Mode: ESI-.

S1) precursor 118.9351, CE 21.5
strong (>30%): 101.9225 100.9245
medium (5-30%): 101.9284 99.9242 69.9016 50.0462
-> Likely inorganic or metal-containing ion. This scan alone may not settle the call. The spectrum may be mixed. It comes off at 556 s.

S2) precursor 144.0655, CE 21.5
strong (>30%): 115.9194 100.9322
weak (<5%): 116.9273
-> Likely inorganic or metal-containing ion. It comes off at 556 s.

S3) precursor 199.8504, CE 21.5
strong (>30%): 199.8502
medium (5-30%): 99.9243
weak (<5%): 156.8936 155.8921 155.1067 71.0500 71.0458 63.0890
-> Likely inorganic or metal-containing ion. This scan alone may not settle the call. It comes off at 559 s.

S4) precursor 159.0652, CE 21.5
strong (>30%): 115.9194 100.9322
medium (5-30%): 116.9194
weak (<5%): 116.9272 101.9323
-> Likely inorganic or metal-containing ion. The spectrum may be mixed. It comes off at 559 s.

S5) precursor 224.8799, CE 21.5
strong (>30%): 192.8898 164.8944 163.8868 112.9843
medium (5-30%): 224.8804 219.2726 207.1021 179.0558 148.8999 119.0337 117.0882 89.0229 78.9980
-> Likely inorganic or metal-containing ion. It comes off at 557 s.

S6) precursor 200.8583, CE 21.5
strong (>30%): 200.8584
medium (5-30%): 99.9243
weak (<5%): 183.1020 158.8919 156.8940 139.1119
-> Likely inorganic or metal-containing ion. It comes off at 559 s.

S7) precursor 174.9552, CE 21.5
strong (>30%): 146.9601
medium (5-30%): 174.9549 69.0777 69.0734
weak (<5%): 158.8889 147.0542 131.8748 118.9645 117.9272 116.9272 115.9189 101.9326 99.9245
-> Likely inorganic or metal-containing ion. It comes off at 555 s.

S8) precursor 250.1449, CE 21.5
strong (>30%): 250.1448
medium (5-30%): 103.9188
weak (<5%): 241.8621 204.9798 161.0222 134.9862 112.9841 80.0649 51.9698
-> Likely inorganic or metal-containing ion. It comes off at 557 s.

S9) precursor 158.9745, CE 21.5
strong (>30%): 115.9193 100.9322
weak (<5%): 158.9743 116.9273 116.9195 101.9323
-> Likely inorganic or metal-containing ion. It comes off at 558 s.

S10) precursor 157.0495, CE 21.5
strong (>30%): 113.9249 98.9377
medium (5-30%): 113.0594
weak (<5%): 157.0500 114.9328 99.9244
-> Likely inorganic or metal-containing ion. The spectrum may be mixed. It comes off at 561 s.

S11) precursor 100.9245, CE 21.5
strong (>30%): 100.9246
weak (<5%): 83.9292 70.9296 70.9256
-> Likely inorganic or metal-containing ion. The spectrum may be mixed. It comes off at 560 s.

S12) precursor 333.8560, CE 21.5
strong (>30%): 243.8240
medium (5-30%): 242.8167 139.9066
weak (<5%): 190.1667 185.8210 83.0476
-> Likely inorganic or metal-containing ion. This scan alone may not settle the call. It comes off at 557 s.

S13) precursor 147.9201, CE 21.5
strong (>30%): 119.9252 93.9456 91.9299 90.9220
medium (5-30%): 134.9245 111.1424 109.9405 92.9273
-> Likely inorganic or metal-containing ion. It comes off at 555 s.

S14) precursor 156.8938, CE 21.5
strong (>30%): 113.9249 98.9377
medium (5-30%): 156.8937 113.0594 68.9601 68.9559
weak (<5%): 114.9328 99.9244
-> Likely inorganic or metal-containing ion. The spectrum may be mixed. It comes off at 555 s.

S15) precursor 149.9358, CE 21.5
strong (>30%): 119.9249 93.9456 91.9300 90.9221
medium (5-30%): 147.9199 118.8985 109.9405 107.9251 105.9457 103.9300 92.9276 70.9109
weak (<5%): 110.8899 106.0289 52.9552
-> Likely inorganic or metal-containing ion. It comes off at 558 s.

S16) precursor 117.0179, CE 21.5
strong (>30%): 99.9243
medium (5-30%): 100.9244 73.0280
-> Likely inorganic or metal-containing ion. The spectrum may be mixed. It comes off at 559 s.

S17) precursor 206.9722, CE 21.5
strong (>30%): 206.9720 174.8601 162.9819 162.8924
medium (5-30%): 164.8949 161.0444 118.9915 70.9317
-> Likely inorganic or metal-containing ion. The spectrum may be mixed. It comes off at 560 s.

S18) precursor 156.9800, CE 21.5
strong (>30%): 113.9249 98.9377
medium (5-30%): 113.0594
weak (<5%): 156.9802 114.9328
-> Likely inorganic or metal-containing ion. It comes off at 560 s.

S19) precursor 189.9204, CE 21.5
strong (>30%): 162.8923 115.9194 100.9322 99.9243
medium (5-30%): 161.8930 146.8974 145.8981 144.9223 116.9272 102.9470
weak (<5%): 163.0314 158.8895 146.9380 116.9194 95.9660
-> Likely inorganic or metal-containing ion. It comes off at 560 s.

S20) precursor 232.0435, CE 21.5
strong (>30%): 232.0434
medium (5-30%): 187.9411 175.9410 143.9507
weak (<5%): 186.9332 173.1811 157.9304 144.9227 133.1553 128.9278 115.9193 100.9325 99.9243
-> Likely inorganic or metal-containing ion. It comes off at 557 s.

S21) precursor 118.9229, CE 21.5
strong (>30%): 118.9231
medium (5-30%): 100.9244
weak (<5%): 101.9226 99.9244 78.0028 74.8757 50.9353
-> Likely inorganic or metal-containing ion. The spectrum may be mixed. It comes off at 560 s.

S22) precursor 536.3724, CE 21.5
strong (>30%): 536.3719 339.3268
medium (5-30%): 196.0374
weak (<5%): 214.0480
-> A weak lead: LPE 22:0, C27H56NO7P, [M-H]-. It comes off at 555 s.
Assigned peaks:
196.0374 C5H11NO5P-
339.3268 C22H43O2- (C5H12NO5P lost)
536.3719 C27H55NO7P- precursor

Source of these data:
Organism: Solanum lycopersicum
Instrument: Thermo Q Exactive Plus Orbitrap
Material: roots
Method: C30 reversed phase, negative mode
Treatment: hypoxia (48 h waterlogging)
Strain: Moneymaker
Extract: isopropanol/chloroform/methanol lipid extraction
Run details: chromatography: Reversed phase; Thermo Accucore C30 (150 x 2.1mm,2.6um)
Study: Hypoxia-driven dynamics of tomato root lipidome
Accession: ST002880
